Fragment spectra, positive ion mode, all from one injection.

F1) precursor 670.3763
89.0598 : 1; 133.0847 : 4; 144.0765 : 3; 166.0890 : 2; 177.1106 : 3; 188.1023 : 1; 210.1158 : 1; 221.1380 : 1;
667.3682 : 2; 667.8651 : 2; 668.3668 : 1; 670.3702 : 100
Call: Fragments with one fitting formula: 144.0765 C5H10N3O2+, 89.0598 C4H9O2+. Eluted at 2.9 min.

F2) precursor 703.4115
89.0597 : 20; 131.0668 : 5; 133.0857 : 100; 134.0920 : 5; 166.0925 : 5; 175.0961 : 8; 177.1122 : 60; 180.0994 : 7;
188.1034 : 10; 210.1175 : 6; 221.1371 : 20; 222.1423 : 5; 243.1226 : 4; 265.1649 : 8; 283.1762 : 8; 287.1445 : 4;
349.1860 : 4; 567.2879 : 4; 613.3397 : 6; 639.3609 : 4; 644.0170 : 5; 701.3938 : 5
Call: Fragments with one fitting formula: 133.0857 C6H13O3+, 89.0597 C4H9O2+. Eluted at 3.1 min.

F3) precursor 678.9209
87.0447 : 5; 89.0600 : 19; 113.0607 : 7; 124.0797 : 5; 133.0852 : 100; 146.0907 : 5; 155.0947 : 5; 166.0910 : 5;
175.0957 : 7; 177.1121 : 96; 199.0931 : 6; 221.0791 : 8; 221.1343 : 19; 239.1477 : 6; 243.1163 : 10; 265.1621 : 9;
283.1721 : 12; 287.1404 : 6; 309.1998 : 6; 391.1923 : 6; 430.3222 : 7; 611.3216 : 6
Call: Fragments with one fitting formula: 89.0600 C4H9O2+, 87.0447 C4H7O2+. Eluted at 3.0 min.

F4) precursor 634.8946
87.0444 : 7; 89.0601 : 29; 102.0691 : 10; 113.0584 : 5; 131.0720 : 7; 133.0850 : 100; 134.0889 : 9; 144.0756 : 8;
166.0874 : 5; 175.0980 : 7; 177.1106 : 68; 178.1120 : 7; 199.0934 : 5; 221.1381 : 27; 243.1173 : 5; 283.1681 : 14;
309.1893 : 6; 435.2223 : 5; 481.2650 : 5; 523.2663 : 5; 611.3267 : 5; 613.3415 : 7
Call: Fragments with one fitting formula: 89.0601 C4H9O2+, 87.0444 C4H7O2+. Eluted at 2.9 min.

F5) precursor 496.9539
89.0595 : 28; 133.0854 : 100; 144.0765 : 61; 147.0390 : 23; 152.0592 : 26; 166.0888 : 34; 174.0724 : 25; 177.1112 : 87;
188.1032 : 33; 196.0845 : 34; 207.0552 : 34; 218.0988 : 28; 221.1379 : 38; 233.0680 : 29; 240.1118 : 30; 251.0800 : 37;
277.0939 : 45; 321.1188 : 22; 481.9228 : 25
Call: Fragments with one fitting formula: 144.0765 C5H10N3O2+, 89.0595 C4H9O2+. Eluted at 3.1 min.

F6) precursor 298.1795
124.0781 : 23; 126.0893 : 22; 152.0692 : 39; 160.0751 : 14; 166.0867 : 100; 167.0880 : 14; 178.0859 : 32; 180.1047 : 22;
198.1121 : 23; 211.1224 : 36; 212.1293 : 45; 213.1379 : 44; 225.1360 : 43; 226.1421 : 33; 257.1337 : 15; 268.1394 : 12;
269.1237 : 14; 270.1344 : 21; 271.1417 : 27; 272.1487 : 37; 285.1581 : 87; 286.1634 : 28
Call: Fragments with one fitting formula: 166.0867 C9H12NO2+. Eluted at 3.0 min.

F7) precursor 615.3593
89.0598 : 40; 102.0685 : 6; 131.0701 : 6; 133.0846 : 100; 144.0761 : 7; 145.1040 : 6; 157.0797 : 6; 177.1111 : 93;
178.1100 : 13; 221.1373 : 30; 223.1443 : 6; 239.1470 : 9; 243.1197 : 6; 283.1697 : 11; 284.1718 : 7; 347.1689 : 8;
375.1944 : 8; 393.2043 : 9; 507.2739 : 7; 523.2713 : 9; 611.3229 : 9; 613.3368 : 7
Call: Fragments with one fitting formula: 131.0701 C6H11O3+, 89.0598 C4H9O2+. Eluted at 2.9 min.

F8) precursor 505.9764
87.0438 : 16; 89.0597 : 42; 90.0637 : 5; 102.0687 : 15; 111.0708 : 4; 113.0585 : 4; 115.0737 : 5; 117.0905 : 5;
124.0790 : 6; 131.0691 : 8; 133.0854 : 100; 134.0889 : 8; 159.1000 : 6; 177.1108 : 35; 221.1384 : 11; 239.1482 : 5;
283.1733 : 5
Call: Fragments with one fitting formula: 89.0597 C4H9O2+, 87.0438 C4H7O2+. Eluted at 3.2 min.

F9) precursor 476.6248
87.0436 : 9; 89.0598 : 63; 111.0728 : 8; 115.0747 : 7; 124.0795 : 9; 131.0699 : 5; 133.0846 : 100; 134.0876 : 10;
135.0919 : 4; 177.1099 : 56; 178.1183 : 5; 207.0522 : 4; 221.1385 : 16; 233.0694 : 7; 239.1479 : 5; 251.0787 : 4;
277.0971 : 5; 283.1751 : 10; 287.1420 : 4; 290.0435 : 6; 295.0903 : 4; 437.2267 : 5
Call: Fragments with one fitting formula: 89.0598 C4H9O2+, 87.0436 C4H7O2+. Eluted at 3.1 min.

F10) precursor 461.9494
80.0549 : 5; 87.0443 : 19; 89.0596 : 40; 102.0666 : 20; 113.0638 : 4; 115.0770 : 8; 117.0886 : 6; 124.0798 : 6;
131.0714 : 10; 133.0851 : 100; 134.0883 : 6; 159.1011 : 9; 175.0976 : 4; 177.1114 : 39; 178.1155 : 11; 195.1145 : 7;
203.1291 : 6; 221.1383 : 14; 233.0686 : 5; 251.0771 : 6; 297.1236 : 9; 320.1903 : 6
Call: Fragments with one fitting formula: 89.0596 C4H9O2+, 87.0443 C4H7O2+. Eluted at 3.0 min.

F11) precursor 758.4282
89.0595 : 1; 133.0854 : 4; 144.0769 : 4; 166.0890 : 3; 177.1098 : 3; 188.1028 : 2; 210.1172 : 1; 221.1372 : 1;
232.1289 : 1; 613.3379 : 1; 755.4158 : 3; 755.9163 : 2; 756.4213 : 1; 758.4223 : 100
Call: Fragments with one fitting formula: 144.0769 C5H10N3O2+, 89.0595 C4H9O2+. Eluted at 3.1 min.

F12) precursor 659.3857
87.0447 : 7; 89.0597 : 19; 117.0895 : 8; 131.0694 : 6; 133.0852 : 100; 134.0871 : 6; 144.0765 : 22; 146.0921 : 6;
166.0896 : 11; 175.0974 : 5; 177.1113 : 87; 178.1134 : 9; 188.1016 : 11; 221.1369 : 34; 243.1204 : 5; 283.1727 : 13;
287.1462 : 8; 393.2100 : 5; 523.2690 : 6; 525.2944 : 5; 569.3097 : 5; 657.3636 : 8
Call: Fragments with one fitting formula: 146.0921 C5H12N3O2+, 144.0765 C5H10N3O2+, 89.0597 C4H9O2+, 87.0447 C4H7O2+. Eluted at 3.0 min.

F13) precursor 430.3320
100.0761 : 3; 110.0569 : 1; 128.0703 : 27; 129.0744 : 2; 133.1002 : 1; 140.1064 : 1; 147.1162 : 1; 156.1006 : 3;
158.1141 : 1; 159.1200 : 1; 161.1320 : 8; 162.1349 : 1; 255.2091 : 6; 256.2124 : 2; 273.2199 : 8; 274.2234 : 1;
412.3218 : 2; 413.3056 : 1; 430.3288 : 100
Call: Formula candidates: C27H44NO3+ (score 0.88, explains 37%). Under C27H44NO3+: peaks explained: 412.3218 C27H42NO2+, 161.1320 C12H17+, 147.1162 C11H15+, 140.1064 C8H14NO+, 128.0703 C6H10NO2+, 100.0761 C5H10NO+. Eluted at 3.0 min.

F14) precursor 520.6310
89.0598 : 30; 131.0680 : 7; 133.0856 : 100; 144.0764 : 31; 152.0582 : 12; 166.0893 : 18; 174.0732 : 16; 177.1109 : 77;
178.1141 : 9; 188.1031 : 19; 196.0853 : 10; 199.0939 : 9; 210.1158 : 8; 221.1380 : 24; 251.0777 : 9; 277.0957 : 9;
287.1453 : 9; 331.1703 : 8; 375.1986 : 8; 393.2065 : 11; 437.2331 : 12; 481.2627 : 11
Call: Fragments with one fitting formula: 144.0764 C5H10N3O2+, 89.0598 C4H9O2+. Eluted at 3.2 min.

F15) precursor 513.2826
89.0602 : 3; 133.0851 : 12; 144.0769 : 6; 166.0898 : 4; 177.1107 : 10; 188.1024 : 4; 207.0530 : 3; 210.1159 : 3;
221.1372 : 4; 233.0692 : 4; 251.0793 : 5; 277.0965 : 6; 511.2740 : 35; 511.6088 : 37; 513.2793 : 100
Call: Fragments with one fitting formula: 144.0769 C5H10N3O2+, 89.0602 C4H9O2+. Eluted at 3.1 min.

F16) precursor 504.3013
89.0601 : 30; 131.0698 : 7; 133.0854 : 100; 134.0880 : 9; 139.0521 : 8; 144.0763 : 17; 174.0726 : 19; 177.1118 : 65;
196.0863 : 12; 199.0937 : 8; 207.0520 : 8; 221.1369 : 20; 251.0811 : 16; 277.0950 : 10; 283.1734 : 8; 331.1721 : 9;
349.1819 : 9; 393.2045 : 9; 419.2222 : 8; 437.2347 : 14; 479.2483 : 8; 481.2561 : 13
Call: Ion C21H46NO12+, likely [M+NH4]+ of C21H42O12; structure open. A better scan would help confirm this. (p = 0.72). Eluted at 3.2 min.
Assigned peaks: m/z 89.0601 C4H9O2+; m/z 131.0698 C6H11O3+; m/z 133.0854 C6H13O3+; m/z 177.1118 C8H17O4+
Structure candidates for C21H42O12 [M+NH4]+, most likely first: COC(=O)COCCOCCOCCOCCOCCOCCOCCOCCOCCO 0.23; O=C(O)CCOCCOCCOCCOCCOCCOCCOCCOCCOCCO 0.19; none of these 0.58

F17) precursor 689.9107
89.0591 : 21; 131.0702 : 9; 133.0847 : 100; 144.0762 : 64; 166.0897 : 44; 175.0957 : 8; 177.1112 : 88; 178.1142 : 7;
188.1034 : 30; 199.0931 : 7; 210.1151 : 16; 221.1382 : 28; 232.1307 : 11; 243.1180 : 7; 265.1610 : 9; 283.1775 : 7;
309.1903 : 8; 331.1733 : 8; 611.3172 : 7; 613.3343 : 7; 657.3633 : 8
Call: Fragments with one fitting formula: 144.0762 C5H10N3O2+, 131.0702 C6H11O3+. Eluted at 3.0 min.

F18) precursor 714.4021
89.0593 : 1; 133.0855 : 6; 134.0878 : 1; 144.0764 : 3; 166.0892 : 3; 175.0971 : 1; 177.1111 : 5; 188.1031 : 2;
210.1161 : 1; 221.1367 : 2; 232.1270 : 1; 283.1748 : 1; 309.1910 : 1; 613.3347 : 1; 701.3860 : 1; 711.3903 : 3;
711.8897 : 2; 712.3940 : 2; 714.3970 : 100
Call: Fragments with one fitting formula: 144.0764 C5H10N3O2+, 89.0593 C4H9O2+. Eluted at 3.1 min.

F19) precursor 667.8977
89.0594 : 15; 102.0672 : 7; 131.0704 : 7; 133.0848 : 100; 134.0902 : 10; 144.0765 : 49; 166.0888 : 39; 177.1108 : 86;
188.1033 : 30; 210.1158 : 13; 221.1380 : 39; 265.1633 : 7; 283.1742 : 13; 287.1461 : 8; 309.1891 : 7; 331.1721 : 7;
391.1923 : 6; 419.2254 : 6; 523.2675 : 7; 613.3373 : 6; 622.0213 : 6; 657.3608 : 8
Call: Fragments with one fitting formula: 144.0765 C5H10N3O2+, 131.0704 C6H11O3+, 89.0594 C4H9O2+. Eluted at 3.0 min.

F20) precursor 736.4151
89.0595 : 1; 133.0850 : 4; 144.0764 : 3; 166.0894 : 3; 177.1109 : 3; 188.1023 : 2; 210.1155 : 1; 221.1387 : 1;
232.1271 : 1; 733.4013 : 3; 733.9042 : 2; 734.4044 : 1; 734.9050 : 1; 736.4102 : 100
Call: Fragments with one fitting formula: 144.0764 C5H10N3O2+, 89.0595 C4H9O2+. Eluted at 3.1 min.

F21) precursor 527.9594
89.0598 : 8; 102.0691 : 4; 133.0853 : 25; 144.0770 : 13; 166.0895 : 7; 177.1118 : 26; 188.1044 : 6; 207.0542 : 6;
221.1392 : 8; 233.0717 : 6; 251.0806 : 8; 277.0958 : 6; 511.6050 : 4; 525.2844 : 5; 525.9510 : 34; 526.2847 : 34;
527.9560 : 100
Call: Fragments with one fitting formula: 144.0770 C5H10N3O2+, 89.0598 C4H9O2+. Eluted at 3.2 min.

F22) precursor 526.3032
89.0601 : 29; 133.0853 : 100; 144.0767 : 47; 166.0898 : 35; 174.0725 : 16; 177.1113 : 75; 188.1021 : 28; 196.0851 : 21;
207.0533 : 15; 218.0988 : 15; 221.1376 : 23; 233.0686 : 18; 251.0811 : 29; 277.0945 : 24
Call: Fragments with one fitting formula: 144.0767 C5H10N3O2+, 89.0601 C4H9O2+. Eluted at 3.2 min.

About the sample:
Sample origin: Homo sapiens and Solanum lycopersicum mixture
MS platform: maXis
Preparation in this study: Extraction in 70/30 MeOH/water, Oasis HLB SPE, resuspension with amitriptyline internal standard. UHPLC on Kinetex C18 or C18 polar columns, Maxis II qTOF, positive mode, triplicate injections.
Serum percent: 0
Extract: 70/30 methanol/water, SPE Oasis HLB
Material: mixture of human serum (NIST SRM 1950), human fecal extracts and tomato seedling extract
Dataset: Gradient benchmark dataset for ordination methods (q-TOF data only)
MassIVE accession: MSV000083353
